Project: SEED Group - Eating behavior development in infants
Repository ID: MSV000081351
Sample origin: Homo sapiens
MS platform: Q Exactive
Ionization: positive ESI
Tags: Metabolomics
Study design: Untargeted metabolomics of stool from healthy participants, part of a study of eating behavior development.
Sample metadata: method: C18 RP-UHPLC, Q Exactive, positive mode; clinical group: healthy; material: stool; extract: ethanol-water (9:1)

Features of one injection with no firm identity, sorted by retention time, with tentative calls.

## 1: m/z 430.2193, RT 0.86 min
Big peaks [20-100%]	70.065 [C4H8N+], 72.081 [C4H10N+], 84.081 [C5H10N+], 86.096 [C5H12N+], 116.070 [C5H10NO2+], 129.102 [C6H13N2O+], 221.128 [C12H17N2O2+], 229.154 [C11H21N2O3+], 249.123 [C13H17N2O3+ (loss of C6H15NO5)], 251.102 [C12H15N2O4+ (loss of C7H17NO4)]
Result: Ion formula probably C19H32N3O8+. This ion alone may not settle the call. (p = 0.52)

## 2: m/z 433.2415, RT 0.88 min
Big peaks [20-100%]	72.081 [C4H10N+], 86.096 [C5H12N+], 138.052 [C5H9NNaO2+], 336.189 [C15H27N3NaO4+ (loss of C5H7NO)], 433.242 [C20H34N4NaO5+ (precursor)]
Mid-size peaks [5-20%]	70.065 [C4H8N+], 84.081 [C5H10N+], 89.060, 116.071 [C5H10NO2+], 239.137 [C10H20N2NaO3+ (loss of C10H14N2O2)]
Result: C20H34N4NaO5+; most likely C20H34N4O5 as [M+Na]+. No structure assigned. Likely class: Polypeptides. (p = 0.87).
Candidates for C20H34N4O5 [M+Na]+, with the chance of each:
CC(C)C(N)C(=O)NC(C(=O)N1CCCC1C(=O)N1CCCC1C(=O)O)C(C)C: 33%
other: 67%

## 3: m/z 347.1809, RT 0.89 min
Big peaks [20-100%]	86.096 [C5H12N+], 116.070 [C5H10NO2+], 172.133 [C9H18NO2+ (loss of C6H9NO5)]
Mid-size peaks [5-20%]	70.065 [C4H8N+], 72.081 [C4H10N+], 84.081 [C5H10N+], 98.096 [C6H12N+], 187.086 [C11H11N2O+ (loss of C4H16O6)], 199.180 [C11H23N2O+ (loss of C4H4O6)], 233.092 [C12H13N2O3+ (loss of C3H14O4)]
Result: Ion formula probably C15H27N2O7+. This ion alone may not settle the call. (p = 0.90)

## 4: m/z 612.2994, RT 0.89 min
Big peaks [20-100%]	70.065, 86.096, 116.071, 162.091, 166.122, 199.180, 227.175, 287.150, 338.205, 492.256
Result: Low-mass fragments fit 116.071 C5H10NO2+, 86.096 C5H12N+, 70.065 C4H8N+. Possible markers: 86.096 (leucine or isoleucine immonium), 70.065 (proline immonium).

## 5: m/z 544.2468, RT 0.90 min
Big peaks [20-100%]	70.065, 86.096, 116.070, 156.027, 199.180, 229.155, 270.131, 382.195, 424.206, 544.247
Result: Ranked ion formulas (unconfirmed): C24H38N3O11+ (100% of fragment height). Precursor loses C6H10O5 to 382.195. Low-mass fragments fit 116.070 C5H10NO2+, 86.096 C5H12N+, 70.065 C4H8N+. Possible markers: 86.096 (leucine or isoleucine immonium), 70.065 (proline immonium).

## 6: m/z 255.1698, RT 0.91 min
Big peaks [20-100%]	84.081 [C5H10N+ (loss of C8H13NO3)], 86.096 [C5H12N+ (loss of C8H11NO3)], 140.107 [C8H14NO+ (loss of C5H9NO2)], 142.123 [C8H16NO+ (loss of C5H7NO2)], 182.117 [C10H16NO2+ (loss of C3H7NO)], 255.170 [C13H23N2O3+ (precursor)]
Mid-size peaks [5-20%]	70.065 [C4H8N+ (loss of C9H15NO3)], 110.071, 116.070 [C5H10NO2+ (loss of C8H13NO)], 199.144 [C10H19N2O2+ (loss of C3H4O)]
Result: Ion formula probably C13H23N2O3+. (p = 0.70)

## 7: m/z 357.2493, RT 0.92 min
Big peaks [20-100%]	129.102 [C6H13N2O+]
Mid-size peaks [5-20%]	70.065 [C4H8N+], 84.081 [C5H10N+], 86.096 [C5H12N+], 116.070 [C5H10NO2+], 150.091 [C9H12NO+], 197.164 [C11H21N2O+ (loss of C6H12N2O3)], 242.186 [C12H24N3O2+ (loss of C5H9NO2)], 309.180
Small peaks [0-5%]	357.249 [C17H33N4O4+ (precursor)]
Result: Tentatively Lys-Leu-Pro, CC(C)CC(NC(=O)C(N)CCCCN)C(=O)N1CCCC1C(=O)O or a related isomer (C17H32N4O4, [M+H]+). Likely class: Carboxylic acids and derivatives. (p = 0.51).
Candidates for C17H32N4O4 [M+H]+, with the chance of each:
Lys-Leu-Pro, CC(C)CC(NC(=O)C(N)CCCCN)C(=O)N1CCCC1C(=O)O: 11%
Lys-Ile-Pro, CCC(C)C(NC(=O)C(N)CCCCN)C(=O)N1CCCC1C(=O)O: 11%
other: 78%

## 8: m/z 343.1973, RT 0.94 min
Big peaks [20-100%]	70.065 [C4H8N+], 72.081 [C4H10N+], 84.081 [C5H10N+], 86.096 [C5H12N+], 116.070 [C5H10NO2+], 129.102 [C6H13N2O+], 145.133 [C7H17N2O+ (loss of C8H10N2O4)], 200.139 [C9H18N3O2+ (loss of C6H9NO3)], 229.154 [C11H21N2O3+ (loss of C4H6N2O2)]
Mid-size peaks [5-20%]	228.134 [C10H18N3O3+ (loss of C5H9NO2)]
Result: C15H27N4O5+; most likely C15H26N4O5 as [M+H]+. No structure assigned. Likely class: Carboxylic acids and derivatives. (p = 0.95).
Candidates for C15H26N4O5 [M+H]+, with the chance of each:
Asn-Ile-Pro, CCC(C)C(NC(=O)C(N)CC(N)=O)C(=O)N1CCCC1C(=O)O: 14%
Asn-Leu-Pro, CC(C)CC(NC(=O)C(N)CC(N)=O)C(=O)N1CCCC1C(=O)O: 3%
other: 83%

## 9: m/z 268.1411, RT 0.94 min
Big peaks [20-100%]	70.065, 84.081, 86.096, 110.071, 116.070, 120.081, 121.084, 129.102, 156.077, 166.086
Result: Ranked ion formulas (unconfirmed): C11H18N5O3+ (97% of fragment height). Low-mass fragments fit 129.102 C6H13N2O+, 120.081 C8H10N+, 116.070 C5H10NO2+, 110.071 C5H8N3+, 86.096 C5H12N+, 84.081 C5H10N+, 70.065 C4H8N+. Possible markers: 120.081 (phenylalanine immonium), 110.071 (histidine immonium), 86.096 (leucine or isoleucine immonium).

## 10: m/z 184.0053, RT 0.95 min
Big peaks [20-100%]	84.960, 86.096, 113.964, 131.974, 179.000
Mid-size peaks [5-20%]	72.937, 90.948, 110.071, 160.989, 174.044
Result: Likely inorganic or metal-containing ion. (p = 0.80)

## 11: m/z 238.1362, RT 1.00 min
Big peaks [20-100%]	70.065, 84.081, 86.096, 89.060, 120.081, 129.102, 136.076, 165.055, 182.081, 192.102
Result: Low-mass fragments fit 120.081 C8H10N+, 86.096 C5H12N+, 84.081 C5H10N+, 70.065 C4H8N+. Possible markers: 120.081 (phenylalanine immonium), 86.096 (leucine or isoleucine immonium), 84.081 (lysine or pipecolate immonium).

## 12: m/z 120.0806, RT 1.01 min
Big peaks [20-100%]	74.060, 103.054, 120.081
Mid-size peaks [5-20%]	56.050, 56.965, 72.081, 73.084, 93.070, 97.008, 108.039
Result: Composition C8H10N+; not identified further.

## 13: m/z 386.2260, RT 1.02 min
Big peaks [20-100%]	70.065 [C4H8N+], 72.081 [C4H10N+], 84.081 [C5H10N+], 86.096 [C5H12N+], 103.123 [C5H15N2+], 116.071 [C5H10NO2+], 130.086 [C6H12NO2+], 144.102 [C7H14NO2+], 243.170 [C12H23N2O3+ (loss of C6H9NO3)], 386.229 [C18H32N3O6+ (precursor)]
Result: Ion formula probably C18H32N3O6+. A better scan would help confirm this. (p = 0.73)

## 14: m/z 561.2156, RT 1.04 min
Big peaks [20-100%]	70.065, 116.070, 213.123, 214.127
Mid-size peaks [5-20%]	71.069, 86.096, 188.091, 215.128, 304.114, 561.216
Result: Low-mass fragments fit 116.070 C5H10NO2+, 86.096 C5H12N+, 70.065 C4H8N+. Possible markers: 70.065 (proline immonium).

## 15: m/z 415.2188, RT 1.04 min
Big peaks [20-100%]	84.081 [C5H10N+], 144.102 [C7H14NO2+], 187.108 [C8H15N2O3+], 189.123 [C8H17N2O3+]
Mid-size peaks [5-20%]	70.065 [C4H8N+], 86.096 [C5H12N+], 116.070 [C5H10NO2+], 141.102 [C7H13N2O+], 142.086 [C7H12NO2+], 300.154 [C13H22N3O5+ (loss of C5H9NO2)]
Result: C18H31N4O7+; most likely C18H30N4O7 as [M+H]+. No structure assigned. A better scan would help confirm this. (p = 0.89)
